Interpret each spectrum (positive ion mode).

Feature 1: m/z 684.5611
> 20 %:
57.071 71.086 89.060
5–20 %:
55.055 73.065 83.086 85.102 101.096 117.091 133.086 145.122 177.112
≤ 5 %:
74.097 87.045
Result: [M+NH4]+ of C36H74O10; a weak lead is CCCCCCCCCCCCCCCCCCOCCOCCOCCOCCOCCOCCOCCOCCOCCO or something close to it. Class: Organooxygen compounds. tR 6.5 min.
Fragment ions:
  55.055: C4H7+
  57.071: C4H9+
  71.086: C5H11+
  73.065: C4H9O+
  83.086: C6H11+
  85.102: C6H13+
  101.096: C6H13O+
  117.091: C6H13O2+
  145.122: C8H17O2+
Ranked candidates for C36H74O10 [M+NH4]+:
  CCCCCCCCCCCCCCCCCCOCCOCCOCCOCCOCCOCCOCCOCCOCCO, p=60%
  none of these, p=40%

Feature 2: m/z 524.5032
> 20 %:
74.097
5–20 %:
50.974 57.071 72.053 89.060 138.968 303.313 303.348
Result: Best ion formula, uncertain: C33H66NO3+. tR 6.6 min.
Fragment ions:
  57.071: C4H9+
  74.097: C4H12N+

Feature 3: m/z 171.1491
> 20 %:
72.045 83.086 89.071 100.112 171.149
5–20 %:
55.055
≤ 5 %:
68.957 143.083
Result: Ion C9H19N2O+, likely [M+H]+ of C9H18N2O; structure open. tR 6.7 min.
Fragment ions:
  55.055: C4H7+ (loss of C5H12N2O)
  72.045: C3H6NO+ (loss of C6H13N)
  83.086: C6H11+ (loss of C3H8N2O)
  89.071: C3H9N2O+ (loss of C6H10)
  100.112: C6H14N+ (loss of C3H5NO)
  171.149: C9H19N2O+ (precursor)
Ranked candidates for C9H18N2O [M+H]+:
  3-Cyclohexyl-1,1-dimethylurea, CN(C)C(=O)NC1CCCCC1, p=28%
  none of these, p=72%

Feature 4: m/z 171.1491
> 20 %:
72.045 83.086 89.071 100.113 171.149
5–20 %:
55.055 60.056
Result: Ion C9H19N2O+, likely [M+H]+ of C9H18N2O; structure open. tR 6.9 min.
Fragment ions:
  55.055: C4H7+ (loss of C5H12N2O)
  72.045: C3H6NO+ (loss of C6H13N)
  83.086: C6H11+ (loss of C3H8N2O)
  89.071: C3H9N2O+ (loss of C6H10)
  100.113: C6H14N+ (loss of C3H5NO)
  171.149: C9H19N2O+ (precursor)
Ranked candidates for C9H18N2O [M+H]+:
  3-Cyclohexyl-1,1-dimethylurea, CN(C)C(=O)NC1CCCCC1, p=28%
  none of these, p=72%

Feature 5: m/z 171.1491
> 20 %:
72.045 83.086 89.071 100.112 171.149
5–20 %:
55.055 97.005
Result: Ion C9H19N2O+, likely [M+H]+ of C9H18N2O; structure open. tR 7.0 min.
Fragment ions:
  55.055: C4H7+ (loss of C5H12N2O)
  72.045: C3H6NO+ (loss of C6H13N)
  83.086: C6H11+ (loss of C3H8N2O)
  89.071: C3H9N2O+ (loss of C6H10)
  100.112: C6H14N+ (loss of C3H5NO)
  171.149: C9H19N2O+ (precursor)
Ranked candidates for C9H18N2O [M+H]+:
  3-Cyclohexyl-1,1-dimethylurea, CN(C)C(=O)NC1CCCCC1, p=28%
  none of these, p=72%

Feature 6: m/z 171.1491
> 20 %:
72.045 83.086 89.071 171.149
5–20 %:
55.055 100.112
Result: Ion C9H19N2O+, likely [M+H]+ of C9H18N2O; structure open. tR 7.3 min.
Fragment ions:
  55.055: C4H7+ (loss of C5H12N2O)
  72.045: C3H6NO+ (loss of C6H13N)
  83.086: C6H11+ (loss of C3H8N2O)
  89.071: C3H9N2O+ (loss of C6H10)
  100.112: C6H14N+ (loss of C3H5NO)
  171.149: C9H19N2O+ (precursor)
Ranked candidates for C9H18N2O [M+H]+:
  3-Cyclohexyl-1,1-dimethylurea, CN(C)C(=O)NC1CCCCC1, p=28%
  none of these, p=72%

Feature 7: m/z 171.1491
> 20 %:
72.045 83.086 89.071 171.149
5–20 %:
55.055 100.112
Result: Ion C9H19N2O+, likely [M+H]+ of C9H18N2O; structure open. tR 7.4 min.
Fragment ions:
  55.055: C4H7+ (loss of C5H12N2O)
  72.045: C3H6NO+ (loss of C6H13N)
  83.086: C6H11+ (loss of C3H8N2O)
  89.071: C3H9N2O+ (loss of C6H10)
  100.112: C6H14N+ (loss of C3H5NO)
  171.149: C9H19N2O+ (precursor)
Ranked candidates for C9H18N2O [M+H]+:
  3-Cyclohexyl-1,1-dimethylurea, CN(C)C(=O)NC1CCCCC1, p=28%
  none of these, p=72%

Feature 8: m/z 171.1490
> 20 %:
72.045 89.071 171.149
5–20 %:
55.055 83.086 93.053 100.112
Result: Ion C9H19N2O+, likely [M+H]+ of C9H18N2O; structure open. tR 7.8 min.
Fragment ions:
  55.055: C4H7+ (loss of C5H12N2O)
  72.045: C3H6NO+ (loss of C6H13N)
  83.086: C6H11+ (loss of C3H8N2O)
  89.071: C3H9N2O+ (loss of C6H10)
  100.112: C6H14N+ (loss of C3H5NO)
  171.149: C9H19N2O+ (precursor)
Ranked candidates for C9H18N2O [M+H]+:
  3-Cyclohexyl-1,1-dimethylurea, CN(C)C(=O)NC1CCCCC1, p=28%
  none of these, p=72%

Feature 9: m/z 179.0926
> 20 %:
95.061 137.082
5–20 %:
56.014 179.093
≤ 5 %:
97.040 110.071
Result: Ion C8H11N4O+, likely [M+H]+ of C8H10N4O; structure open. tR 7.9 min.
Fragment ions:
  56.014: C2H2NO+ (loss of C6H9N3)
  95.061: C5H7N2+ (loss of C3H4N2O)
  97.040: C4H5N2O+ (loss of C4H6N2)
  110.071: C5H8N3+ (loss of C3H3NO)
  137.082: C6H9N4+ (loss of C2H2O)
  179.093: C8H11N4O+ (precursor)

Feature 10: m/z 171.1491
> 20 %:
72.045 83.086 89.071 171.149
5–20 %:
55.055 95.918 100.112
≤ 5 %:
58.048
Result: Ion C9H19N2O+, likely [M+H]+ of C9H18N2O; structure open. tR 8.1 min.
Fragment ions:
  55.055: C4H7+ (loss of C5H12N2O)
  72.045: C3H6NO+ (loss of C6H13N)
  83.086: C6H11+ (loss of C3H8N2O)
  89.071: C3H9N2O+ (loss of C6H10)
  100.112: C6H14N+ (loss of C3H5NO)
  171.149: C9H19N2O+ (precursor)
Ranked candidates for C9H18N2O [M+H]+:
  3-Cyclohexyl-1,1-dimethylurea, CN(C)C(=O)NC1CCCCC1, p=28%
  none of these, p=72%

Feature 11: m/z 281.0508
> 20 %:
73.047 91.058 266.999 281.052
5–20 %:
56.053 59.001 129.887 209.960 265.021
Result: Likely siloxane background ion. tR 8.2 min.

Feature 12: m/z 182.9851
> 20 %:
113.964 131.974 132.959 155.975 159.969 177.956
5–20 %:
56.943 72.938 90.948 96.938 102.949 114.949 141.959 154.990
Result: Likely inorganic or metal-containing ion. tR 8.2 min.

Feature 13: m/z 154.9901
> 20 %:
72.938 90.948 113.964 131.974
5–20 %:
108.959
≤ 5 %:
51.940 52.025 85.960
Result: Likely inorganic or metal-containing ion. tR 8.2 min.

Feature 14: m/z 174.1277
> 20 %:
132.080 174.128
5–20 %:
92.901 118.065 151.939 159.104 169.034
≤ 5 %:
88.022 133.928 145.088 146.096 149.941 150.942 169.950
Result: [M+H]+ of C12H15N, probably 2,2,4-Trimethyl-1,2-dihydroquinoline, CC1=CC(C)(C)Nc2ccccc21. tR 8.2 min.

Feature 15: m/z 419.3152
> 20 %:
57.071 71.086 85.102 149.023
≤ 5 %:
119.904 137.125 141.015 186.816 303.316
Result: Ion C26H43O4+, likely [M+H]+ of C26H42O4; structure open. Class: Benzene and substituted derivatives. tR 8.2 min.
Fragment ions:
  57.071: C4H9+
  71.086: C5H11+
  85.102: C6H13+
  149.023: C8H5O3+
Ranked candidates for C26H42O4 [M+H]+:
  Diisononyl phthalate, CC(C)CCCCCCOC(=O)c1ccccc1C(=O)OCCCCCCC(C)C, p=30%
  Bis(3,5,5-trimethylhexyl) phthalate, CC(CCOC(=O)c1ccccc1C(=O)OCCC(C)CC(C)(C)C)CC(C)(C)C, p=5%
  bis(2,4-dimethylheptyl) benzene-1,2-dicarboxylate, CCCC(C)CC(C)COC(=O)c1ccccc1C(=O)OCC(C)CC(C)CCC, p=3%
  none of these, p=62%

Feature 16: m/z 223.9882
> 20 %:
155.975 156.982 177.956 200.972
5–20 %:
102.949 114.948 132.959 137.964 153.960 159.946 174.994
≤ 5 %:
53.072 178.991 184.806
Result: Likely inorganic or metal-containing ion. tR 8.2 min.

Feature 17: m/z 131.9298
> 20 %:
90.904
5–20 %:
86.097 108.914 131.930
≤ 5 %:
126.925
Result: Likely inorganic or metal-containing ion. tR 8.2 min.

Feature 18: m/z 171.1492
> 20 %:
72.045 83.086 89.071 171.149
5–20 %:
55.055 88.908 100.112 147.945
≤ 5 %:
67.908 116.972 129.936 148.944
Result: [M+H]+ of C9H18N2O, probably 3-Cyclohexyl-1,1-dimethylurea, CN(C)C(=O)NC1CCCCC1. tR 8.2 min.
Fragment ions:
  55.055: C4H7+ (loss of C5H12N2O)
  72.045: C3H6NO+ (loss of C6H13N)
  83.086: C6H11+ (*C1CCCCC1)
  89.071: C3H9N2O+ (loss of C6H10)
  100.112: C6H14N+ (*NC1CCCCC1)
  171.149: C9H19N2O+ (precursor)
Ranked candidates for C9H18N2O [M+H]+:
  3-Cyclohexyl-1,1-dimethylurea, CN(C)C(=O)NC1CCCCC1, p=71%
  none of these, p=29%

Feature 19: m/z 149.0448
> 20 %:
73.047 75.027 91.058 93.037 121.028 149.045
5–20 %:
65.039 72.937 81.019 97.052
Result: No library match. No formula scored well. tR 8.3 min.

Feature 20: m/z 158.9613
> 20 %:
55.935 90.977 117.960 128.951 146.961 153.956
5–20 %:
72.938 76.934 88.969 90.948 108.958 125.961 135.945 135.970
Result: Likely inorganic or metal-containing ion. tR 8.3 min.

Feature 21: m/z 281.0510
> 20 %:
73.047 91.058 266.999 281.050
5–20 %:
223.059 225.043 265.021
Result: Likely siloxane background ion. tR 8.3 min.

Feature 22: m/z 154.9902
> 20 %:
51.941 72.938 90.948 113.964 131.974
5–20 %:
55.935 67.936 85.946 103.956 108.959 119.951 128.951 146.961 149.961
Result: Likely inorganic or metal-containing ion. tR 8.3 min.

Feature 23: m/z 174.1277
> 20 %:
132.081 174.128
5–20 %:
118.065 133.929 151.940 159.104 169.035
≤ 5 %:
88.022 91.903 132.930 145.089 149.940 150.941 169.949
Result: [M+H]+ of C12H15N, probably 2,2,4-Trimethyl-1,2-dihydroquinoline, CC1=CC(C)(C)Nc2ccccc21. tR 8.3 min.

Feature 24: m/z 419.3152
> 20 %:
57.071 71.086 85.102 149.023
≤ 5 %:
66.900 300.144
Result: Ion C26H43O4+, likely [M+H]+ of C26H42O4; structure open. tR 8.3 min.
Fragment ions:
  57.071: C4H9+
  71.086: C5H11+
  85.102: C6H13+
  149.023: C8H5O3+
Ranked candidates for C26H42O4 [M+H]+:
  Diisononyl phthalate, CC(C)CCCCCCOC(=O)c1ccccc1C(=O)OCCCCCCC(C)C, p=30%
  Bis(3,5,5-trimethylhexyl) phthalate, CC(CCOC(=O)c1ccccc1C(=O)OCCC(C)CC(C)(C)C)CC(C)(C)C, p=5%
  bis(2,4-dimethylheptyl) benzene-1,2-dicarboxylate, CCCC(C)CC(C)COC(=O)c1ccccc1C(=O)OCC(C)CC(C)CCC, p=3%
  none of these, p=62%

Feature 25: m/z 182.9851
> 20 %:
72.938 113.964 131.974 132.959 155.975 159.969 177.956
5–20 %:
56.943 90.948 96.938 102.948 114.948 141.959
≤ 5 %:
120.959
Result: Likely inorganic or metal-containing ion. tR 8.3 min.

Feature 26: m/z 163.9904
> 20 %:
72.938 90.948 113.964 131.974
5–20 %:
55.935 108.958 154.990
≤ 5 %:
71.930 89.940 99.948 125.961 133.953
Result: Likely inorganic or metal-containing ion. tR 8.3 min.

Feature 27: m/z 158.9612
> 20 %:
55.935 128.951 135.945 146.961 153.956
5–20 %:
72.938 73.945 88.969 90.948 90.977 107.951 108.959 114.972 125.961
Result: Likely inorganic or metal-containing ion. tR 8.3 min.

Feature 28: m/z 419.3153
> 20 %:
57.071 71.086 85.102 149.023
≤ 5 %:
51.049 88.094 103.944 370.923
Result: Ion C26H43O4+, likely [M+H]+ of C26H42O4; structure open. Class: Benzene and substituted derivatives. tR 8.4 min.
Fragment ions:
  57.071: C4H9+
  71.086: C5H11+
  85.102: C6H13+
  149.023: C8H5O3+
Ranked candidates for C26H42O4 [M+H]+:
  Diisononyl phthalate, CC(C)CCCCCCOC(=O)c1ccccc1C(=O)OCCCCCCC(C)C, p=30%
  Bis(3,5,5-trimethylhexyl) phthalate, CC(CCOC(=O)c1ccccc1C(=O)OCCC(C)CC(C)(C)C)CC(C)(C)C, p=5%
  bis(2,4-dimethylheptyl) benzene-1,2-dicarboxylate, CCCC(C)CC(C)COC(=O)c1ccccc1C(=O)OCC(C)CC(C)CCC, p=3%
  none of these, p=62%

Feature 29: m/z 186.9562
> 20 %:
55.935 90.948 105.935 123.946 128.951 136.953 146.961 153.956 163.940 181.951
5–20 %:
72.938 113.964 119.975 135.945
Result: Likely inorganic or metal-containing ion. tR 8.4 min.

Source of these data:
Organisms in the study include: Botrytis cinerea, Bacillus subtilis
Acquired on: Q Exactive HF
Method: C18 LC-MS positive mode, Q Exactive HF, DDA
Title: Botrytis-Bacillus - Interaction
